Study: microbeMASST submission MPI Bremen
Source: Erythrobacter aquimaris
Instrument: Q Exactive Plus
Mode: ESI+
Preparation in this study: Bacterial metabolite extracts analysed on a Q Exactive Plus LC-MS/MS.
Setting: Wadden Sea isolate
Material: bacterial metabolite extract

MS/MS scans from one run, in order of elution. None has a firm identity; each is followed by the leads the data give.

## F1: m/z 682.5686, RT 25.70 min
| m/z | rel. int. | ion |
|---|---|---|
| 90.0551 | 20 | C3H8NO2+ |
| 147.0756 | 19 | C5H11N2O3+ |
| 156.0319 | 20 |  |
| 233.2254 | 15 | C17H29+ |
| 251.2360 | 26 | C17H31O+ |
| 280.2621 | 78 | C18H34NO+ |
| 289.2149 | 12 | C19H29O2+ |
| 298.2727 | 11 | C18H36NO2+ |
| 308.2569 | 100 | C19H34NO2+ |
| 326.2675 | 42 | C19H36NO3+ |
Interpretation: Ion formula probably C39H76N3O6+. This ion alone may not settle the call.

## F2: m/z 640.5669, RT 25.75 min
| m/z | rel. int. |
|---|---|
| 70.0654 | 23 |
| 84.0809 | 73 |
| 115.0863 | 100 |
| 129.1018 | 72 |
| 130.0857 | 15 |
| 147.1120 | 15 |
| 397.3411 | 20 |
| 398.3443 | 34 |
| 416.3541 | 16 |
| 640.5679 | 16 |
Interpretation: Ion C38H75N2O5+, likely [M+H]+ of C38H74N2O5; structure open. The selected precursor is its M+1 isotope peak.

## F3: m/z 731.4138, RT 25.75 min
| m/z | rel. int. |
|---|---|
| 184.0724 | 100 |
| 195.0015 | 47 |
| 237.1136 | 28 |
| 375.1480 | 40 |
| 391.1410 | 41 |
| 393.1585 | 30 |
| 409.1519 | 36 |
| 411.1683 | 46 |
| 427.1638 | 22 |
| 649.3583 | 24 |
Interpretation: Unknown.

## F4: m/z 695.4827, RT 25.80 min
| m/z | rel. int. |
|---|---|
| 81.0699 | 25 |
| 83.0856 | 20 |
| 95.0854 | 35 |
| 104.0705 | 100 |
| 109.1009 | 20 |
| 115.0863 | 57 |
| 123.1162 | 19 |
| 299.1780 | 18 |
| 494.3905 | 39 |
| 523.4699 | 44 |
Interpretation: Candidate ion formulas, none certain: C35H71N2O9S+ (score 0.28, explains 97%). Low-mass fragments fit 123.1162 C9H15+, 115.0863 C5H11N2O+, 109.1009 C8H13+, 104.0705 C4H10NO2+, 95.0854 C7H11+, 83.0856 C6H11+, 81.0699 C6H9+.

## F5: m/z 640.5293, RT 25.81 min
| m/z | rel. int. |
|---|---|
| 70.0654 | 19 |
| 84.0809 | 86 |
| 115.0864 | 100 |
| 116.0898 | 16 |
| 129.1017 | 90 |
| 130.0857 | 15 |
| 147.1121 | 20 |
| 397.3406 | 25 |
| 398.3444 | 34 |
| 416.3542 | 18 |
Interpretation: Ion formula probably C37H71N2O6+. The selected precursor is its M+1 isotope peak.

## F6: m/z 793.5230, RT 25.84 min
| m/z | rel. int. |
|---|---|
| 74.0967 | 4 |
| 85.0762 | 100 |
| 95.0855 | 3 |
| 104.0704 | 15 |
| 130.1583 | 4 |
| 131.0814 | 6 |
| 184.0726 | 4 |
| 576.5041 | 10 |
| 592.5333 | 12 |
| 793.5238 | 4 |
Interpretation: Low-mass fragments fit 131.0814 C5H11N2O2+, 104.0704 C4H10NO2+, 85.0762 C4H9N2+.

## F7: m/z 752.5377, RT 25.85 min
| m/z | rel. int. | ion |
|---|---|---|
| 57.0705 | 13 | C4H9+ |
| 74.0968 | 25 |  |
| 81.0701 | 12 | C6H9+ |
| 95.0856 | 21 | C7H11+ |
| 109.1017 | 20 | C8H13+ |
| 123.1166 | 12 | C9H15+ |
| 184.0732 | 10 | C5H15NO4P+ |
| 299.2565 | 91 | C18H35O3+ |
| 353.2664 | 10 | C21H37O4+ |
| 535.4700 | 100 | C34H63O4+ |
Interpretation: Ion formula probably C39H79NO10P+.

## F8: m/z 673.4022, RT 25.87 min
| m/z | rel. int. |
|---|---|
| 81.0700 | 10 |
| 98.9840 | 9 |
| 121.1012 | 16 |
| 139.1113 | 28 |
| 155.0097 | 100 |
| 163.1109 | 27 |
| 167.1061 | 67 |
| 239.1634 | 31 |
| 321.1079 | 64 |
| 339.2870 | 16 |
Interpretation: Candidate ion formulas, none certain: C40H58NaO7+ (score 0.09, explains 100%). Low-mass fragments fit 139.1113 C9H15O+, 121.1012 C9H13+, 81.0700 C6H9+.

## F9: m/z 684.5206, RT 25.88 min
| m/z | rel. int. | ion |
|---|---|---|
| 74.0967 | 3 |  |
| 138.0214 | 13 | C3H8NO3S+ |
| 156.0318 | 100 | C3H10NO4S+ |
| 402.2653 | 39 | C21H40NO4S+ |
| 420.2763 | 4 |  |
| 529.3837 | 2 |  |
Interpretation: Ion C39H74NO6S+, likely [M+H]+ of C39H73NO6S; structure open.
Ranked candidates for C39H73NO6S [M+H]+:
- CCCCCCCCC=CCCCCCCCC(=O)NC(COC(=O)CCCCCCCC=CCCCCCCCC)CS(=O)(=O)O (in silico) 8%
- CCCCCCCCC=CCCCCCCCC(=O)N(CC(O)CS(=O)(=O)O)C(=O)CCCCCCCC=CCCCCCCCC (in silico) 3%
- none of these 89%

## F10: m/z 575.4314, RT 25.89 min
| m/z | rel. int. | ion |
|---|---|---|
| 57.0704 | 60 | C4H9+ |
| 69.0702 | 85 | C5H9+ |
| 71.0858 | 40 | C5H11+ |
| 81.0701 | 73 | C6H9+ |
| 83.0857 | 80 | C6H11+ |
| 95.0855 | 100 | C7H11+ |
| 97.1011 | 69 | C7H13+ |
| 109.1010 | 86 | C8H13+ |
| 111.1166 | 36 | C8H15+ |
| 123.1164 | 42 | C9H15+ |
Interpretation: Ion formula probably C32H63O6S+. This ion alone may not settle the call.

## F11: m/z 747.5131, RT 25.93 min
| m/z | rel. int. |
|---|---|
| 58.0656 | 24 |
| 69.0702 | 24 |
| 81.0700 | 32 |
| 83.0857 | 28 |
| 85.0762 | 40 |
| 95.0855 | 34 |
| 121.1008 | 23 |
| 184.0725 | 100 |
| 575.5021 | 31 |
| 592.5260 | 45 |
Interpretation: Low-mass fragments fit 121.1008 C9H13+, 95.0855 C7H11+, 85.0762 C4H9N2+, 83.0857 C6H11+, 81.0700 C6H9+, 69.0702 C5H9+, 58.0656 C3H8N+.

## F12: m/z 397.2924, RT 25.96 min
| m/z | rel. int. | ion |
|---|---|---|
| 57.0704 | 42 | C4H9+ |
| 69.0702 | 32 | C5H9+ |
| 71.0495 | 100 | C4H7O+ |
| 81.0701 | 30 | C6H9+ |
| 83.0857 | 29 | C6H11+ |
| 95.0855 | 43 | C7H11+ |
| 99.0440 | 89 | C5H7O2+ |
| 109.1010 | 28 | C8H13+ |
| 280.2618 | 46 |  |
| 379.3345 | 53 |  |
Interpretation: Ion formula probably C23H41O5+.

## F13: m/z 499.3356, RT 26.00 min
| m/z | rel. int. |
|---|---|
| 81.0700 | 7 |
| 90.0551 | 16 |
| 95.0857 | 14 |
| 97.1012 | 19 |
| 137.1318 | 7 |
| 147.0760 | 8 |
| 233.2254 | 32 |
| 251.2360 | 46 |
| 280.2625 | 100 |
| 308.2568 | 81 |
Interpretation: Candidate ion formulas, none certain: C26H47N2O7+ (score 0.21, explains 95%). Low-mass fragments fit 147.0760 C5H11N2O3+, 137.1318 C10H17+, 97.1012 C7H13+, 95.0857 C7H11+, 90.0551 C3H8NO2+, 81.0700 C6H9+.

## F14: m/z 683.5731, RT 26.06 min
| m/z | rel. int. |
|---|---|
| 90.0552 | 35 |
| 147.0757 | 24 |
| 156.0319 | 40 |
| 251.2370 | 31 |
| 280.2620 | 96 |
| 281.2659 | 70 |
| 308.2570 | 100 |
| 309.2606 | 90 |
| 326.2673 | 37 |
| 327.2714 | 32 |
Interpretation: Low-mass fragments fit 147.0757 C5H11N2O3+, 90.0552 C3H8NO2+.

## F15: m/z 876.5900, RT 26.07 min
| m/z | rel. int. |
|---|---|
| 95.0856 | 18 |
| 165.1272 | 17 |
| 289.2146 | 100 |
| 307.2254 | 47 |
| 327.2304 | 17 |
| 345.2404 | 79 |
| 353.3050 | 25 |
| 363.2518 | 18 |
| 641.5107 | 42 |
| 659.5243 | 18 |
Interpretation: Low-mass fragments fit 165.1272 C11H17O+, 95.0856 C7H11+.
